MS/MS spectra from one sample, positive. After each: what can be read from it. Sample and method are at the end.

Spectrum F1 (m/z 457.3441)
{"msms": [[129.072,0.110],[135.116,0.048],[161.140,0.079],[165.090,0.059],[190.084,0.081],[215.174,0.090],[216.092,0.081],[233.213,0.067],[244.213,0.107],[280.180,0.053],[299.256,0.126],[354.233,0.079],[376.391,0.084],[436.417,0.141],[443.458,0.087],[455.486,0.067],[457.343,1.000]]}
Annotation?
Tentative composition C28H45N2O3+. This scan alone may not settle the call. tR 7.4 min.

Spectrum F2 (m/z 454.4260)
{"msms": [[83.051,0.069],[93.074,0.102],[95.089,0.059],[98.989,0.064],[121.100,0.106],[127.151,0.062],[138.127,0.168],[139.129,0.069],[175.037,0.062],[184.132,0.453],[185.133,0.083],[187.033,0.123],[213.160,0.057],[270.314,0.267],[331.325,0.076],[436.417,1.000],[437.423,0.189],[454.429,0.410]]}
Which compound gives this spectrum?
[M+H]+ of C28H55NO3; a weak lead is 10-(octadecylamino)-10-oxodecanoic acid, CCCCCCCCCCCCCCCCCCNC(=O)CCCCCCCCC(=O)O or something close to it. tR 7.5 min.
Fragment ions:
m/z 454.429 C28H56NO3+ (precursor)
m/z 436.417 C28H54NO2+ loss of H2O
m/z 270.314 C18H40N+
m/z 184.132 C10H18NO2+
m/z 138.127 C9H16N+
m/z 121.100 C9H13+
Ranked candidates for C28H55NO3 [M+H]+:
10-(octadecylamino)-10-oxodecanoic acid, CCCCCCCCCCCCCCCCCCNC(=O)CCCCCCCCC(=O)O, p=0.62
not listed, p=0.38

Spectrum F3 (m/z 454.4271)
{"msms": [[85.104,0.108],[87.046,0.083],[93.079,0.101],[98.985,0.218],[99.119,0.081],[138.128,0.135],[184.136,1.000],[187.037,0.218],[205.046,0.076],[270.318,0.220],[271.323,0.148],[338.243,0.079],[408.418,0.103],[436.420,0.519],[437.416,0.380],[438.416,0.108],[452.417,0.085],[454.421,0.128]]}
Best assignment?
Ion formula C28H56NO3+; adduct and structure open. This scan alone may not settle the call. Much of the strong signal is not assigned to this ion. tR 7.5 min.

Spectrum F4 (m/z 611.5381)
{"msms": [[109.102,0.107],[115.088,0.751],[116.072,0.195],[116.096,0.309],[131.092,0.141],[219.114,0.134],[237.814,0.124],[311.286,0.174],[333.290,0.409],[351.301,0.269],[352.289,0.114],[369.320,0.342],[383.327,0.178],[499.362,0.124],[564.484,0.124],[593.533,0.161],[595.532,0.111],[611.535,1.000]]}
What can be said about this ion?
[M+H]+ of C36H70N2O5; a weak lead is CCCCCCCCCCCCCC(=O)OC(CCCCCCCC)CCCCCCCC(=O)NC(CCCN)C(=O)O or something close to it. tR 7.5 min.

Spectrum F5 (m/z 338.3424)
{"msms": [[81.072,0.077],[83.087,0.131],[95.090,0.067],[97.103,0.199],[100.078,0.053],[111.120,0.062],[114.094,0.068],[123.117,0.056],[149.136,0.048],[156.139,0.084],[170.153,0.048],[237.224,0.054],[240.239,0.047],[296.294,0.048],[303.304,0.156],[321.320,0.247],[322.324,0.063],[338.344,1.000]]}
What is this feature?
Ion formula C22H44NO+; adduct and structure open. tR 7.6 min.

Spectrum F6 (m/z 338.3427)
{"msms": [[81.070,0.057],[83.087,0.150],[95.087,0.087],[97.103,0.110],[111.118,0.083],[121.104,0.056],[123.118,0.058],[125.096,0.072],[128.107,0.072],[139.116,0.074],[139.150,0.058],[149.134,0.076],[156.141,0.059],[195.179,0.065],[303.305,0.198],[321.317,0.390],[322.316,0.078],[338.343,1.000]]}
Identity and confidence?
C22H44NO+; most likely C22H43NO as [M+H]+. No structure assigned. This scan alone may not settle the call. tR 7.6 min.
Fragment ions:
m/z 338.343 C22H44NO+ (precursor)
m/z 321.317 C22H41O+ loss of NH3
m/z 303.305 C22H39+ loss of H2O + NH3
m/z 128.107 C7H14NO+
m/z 125.096 C8H13O+
m/z 111.118 C8H15+
m/z 81.070 C6H9+

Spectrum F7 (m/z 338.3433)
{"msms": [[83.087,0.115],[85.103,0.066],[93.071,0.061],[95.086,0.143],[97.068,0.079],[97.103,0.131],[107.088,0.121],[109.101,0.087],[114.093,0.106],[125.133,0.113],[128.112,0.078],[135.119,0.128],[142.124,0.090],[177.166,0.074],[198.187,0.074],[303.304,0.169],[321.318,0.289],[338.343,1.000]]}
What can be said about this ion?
Tentative composition C22H44NO+. tR 7.7 min.

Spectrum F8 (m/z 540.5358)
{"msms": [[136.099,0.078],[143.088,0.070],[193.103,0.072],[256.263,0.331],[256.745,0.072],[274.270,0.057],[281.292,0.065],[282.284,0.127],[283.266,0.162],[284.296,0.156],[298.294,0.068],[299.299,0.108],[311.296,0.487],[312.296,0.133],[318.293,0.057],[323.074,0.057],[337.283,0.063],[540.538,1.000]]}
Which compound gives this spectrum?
Tentative composition C34H70NO3+. tR 7.7 min.

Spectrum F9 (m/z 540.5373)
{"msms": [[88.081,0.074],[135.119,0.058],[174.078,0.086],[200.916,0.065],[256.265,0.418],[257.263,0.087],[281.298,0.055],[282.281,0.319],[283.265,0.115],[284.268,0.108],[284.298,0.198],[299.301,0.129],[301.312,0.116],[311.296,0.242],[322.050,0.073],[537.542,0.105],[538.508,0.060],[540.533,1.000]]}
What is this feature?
Tentative composition C34H70NO3+. This scan alone may not settle the call. tR 7.8 min.

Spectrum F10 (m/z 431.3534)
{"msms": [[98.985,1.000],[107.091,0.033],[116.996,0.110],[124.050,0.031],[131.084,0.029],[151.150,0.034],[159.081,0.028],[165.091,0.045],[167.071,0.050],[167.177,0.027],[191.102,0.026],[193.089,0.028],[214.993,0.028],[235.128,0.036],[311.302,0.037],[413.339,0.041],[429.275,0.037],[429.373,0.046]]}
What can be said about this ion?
Tentative composition C28H47O3+. This scan alone may not settle the call. Much of the strong signal is not assigned to this ion. tR 7.9 min.

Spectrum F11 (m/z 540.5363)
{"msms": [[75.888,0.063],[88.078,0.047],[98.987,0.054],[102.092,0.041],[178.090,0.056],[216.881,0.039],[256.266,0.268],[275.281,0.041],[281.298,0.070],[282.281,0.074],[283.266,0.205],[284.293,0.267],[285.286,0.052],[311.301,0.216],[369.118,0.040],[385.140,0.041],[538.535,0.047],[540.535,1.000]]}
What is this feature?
Tentative composition C34H70NO3+. tR 7.9 min.

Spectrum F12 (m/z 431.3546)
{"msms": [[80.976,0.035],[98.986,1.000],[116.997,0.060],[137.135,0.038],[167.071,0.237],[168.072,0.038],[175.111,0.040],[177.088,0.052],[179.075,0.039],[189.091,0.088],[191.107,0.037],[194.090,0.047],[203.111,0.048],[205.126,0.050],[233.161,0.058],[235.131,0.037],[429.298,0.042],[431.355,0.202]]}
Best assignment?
Tentative composition C28H47O3+. This scan alone may not settle the call. Much of the strong signal is not assigned to this ion. tR 7.9 min.

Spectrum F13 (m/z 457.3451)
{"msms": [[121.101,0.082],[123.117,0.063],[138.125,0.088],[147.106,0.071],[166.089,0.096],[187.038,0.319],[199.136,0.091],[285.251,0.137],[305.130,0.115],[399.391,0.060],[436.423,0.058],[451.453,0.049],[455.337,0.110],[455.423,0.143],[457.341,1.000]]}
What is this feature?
No confident formula. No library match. tR 7.9 min.

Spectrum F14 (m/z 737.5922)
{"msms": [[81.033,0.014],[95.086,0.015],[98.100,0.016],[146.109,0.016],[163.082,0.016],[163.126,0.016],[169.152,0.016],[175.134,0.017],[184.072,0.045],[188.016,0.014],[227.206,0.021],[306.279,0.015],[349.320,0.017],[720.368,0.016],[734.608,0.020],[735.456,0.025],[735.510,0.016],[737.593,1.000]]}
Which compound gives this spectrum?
No confident formula. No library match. tR 7.9 min.

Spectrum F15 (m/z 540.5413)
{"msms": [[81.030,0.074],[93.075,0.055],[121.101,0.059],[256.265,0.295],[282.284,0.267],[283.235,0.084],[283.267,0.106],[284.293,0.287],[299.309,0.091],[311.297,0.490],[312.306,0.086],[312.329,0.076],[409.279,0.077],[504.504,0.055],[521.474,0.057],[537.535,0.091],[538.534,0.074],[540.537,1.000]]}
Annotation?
No confident formula. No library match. tR 7.9 min.

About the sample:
MS platform: maXis
Sample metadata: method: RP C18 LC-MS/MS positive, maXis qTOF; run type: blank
Study: AMG 500 antibiotics 09222016
Tags: Fecal, American Gut, antibiotic
Repository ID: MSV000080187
